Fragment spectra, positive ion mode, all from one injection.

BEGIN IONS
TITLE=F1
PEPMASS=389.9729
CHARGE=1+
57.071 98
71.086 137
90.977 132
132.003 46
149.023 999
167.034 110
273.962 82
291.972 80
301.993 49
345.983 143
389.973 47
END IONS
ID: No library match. No confident formula. Precursor loses CO2 to 345.983. Fragments with one fitting formula: 167.034 C8H7O4+. tR 432 s.

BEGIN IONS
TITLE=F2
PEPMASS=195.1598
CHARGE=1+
59.061 490 C2H7N2+
70.066 531 C4H8N+
85.077 601 C4H9N2+
97.076 747 C5H9N2+ (loss of C5H10N2)
109.076 436 C6H9N2+ (loss of C4H10N2)
110.072 956 C5H8N3+ (loss of C5H11N)
111.092 979 C6H11N2+ (loss of C4H8N2)
112.087 937 C5H10N3+ (loss of C5H9N)
136.087 666 C7H10N3+ (loss of C3H9N)
137.082 457 C6H9N4+ (loss of C4H10)
137.107 517 C8H13N2+ (loss of C2H6N2)
138.103 907 C7H12N3+ (loss of C3H7N)
149.082 465
150.103 386 C8H12N3+ (loss of C2H7N)
151.098 999 C7H11N4+ (loss of C3H8)
152.118 378 C8H14N3+ (loss of C2H5N)
153.113 523 C7H13N4+ (loss of C3H6)
179.129 738 C9H15N4+ (loss of CH4)
END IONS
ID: Ion formula probably C10H19N4+. tR 467 s.

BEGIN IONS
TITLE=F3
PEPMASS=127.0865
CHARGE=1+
59.061 623 C2H7N2+ (loss of C4H4O)
60.045 40 C2H6NO+ (loss of C4H5N)
68.050 80 C4H6N+ (loss of C2H5NO)
69.034 173 C4H5O+ (loss of C2H6N2)
70.066 108 C4H8N+ (loss of C2H3NO)
83.061 44 C4H7N2+ (loss of C2H4O)
84.081 41 C5H10N+ (loss of HNCO)
85.040 74 C3H5N2O+ (loss of C3H6)
85.048 49
85.076 181 C4H9N2+ (loss of C2H2O)
86.060 70 C4H8NO+ (loss of C2H3N)
86.097 77
87.092 45
99.092 49 C5H11N2+ (loss of CO)
109.076 96 C6H9N2+ (loss of H2O)
110.060 56 C6H8NO+ (loss of NH3)
111.092 91
127.087 999 precursor
END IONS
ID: Ion C6H11N2O+, likely [M+H]+ of C6H10N2O; structure open. tR 494 s.

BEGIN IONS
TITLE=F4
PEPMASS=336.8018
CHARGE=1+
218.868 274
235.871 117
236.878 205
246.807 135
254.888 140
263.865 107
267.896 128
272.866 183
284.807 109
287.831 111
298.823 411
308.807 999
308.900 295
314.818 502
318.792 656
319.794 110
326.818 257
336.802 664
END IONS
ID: Reads as inorganic or metal-containing ion. tR 500 s.

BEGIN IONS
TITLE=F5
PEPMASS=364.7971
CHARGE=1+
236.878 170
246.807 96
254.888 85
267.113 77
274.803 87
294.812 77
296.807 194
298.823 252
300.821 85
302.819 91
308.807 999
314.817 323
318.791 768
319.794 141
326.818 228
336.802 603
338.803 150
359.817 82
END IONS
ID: Reads as inorganic or metal-containing ion. tR 501 s.

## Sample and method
Organism: Homo sapiens
Instrument: Q Exactive
Material: blood plasma
Title: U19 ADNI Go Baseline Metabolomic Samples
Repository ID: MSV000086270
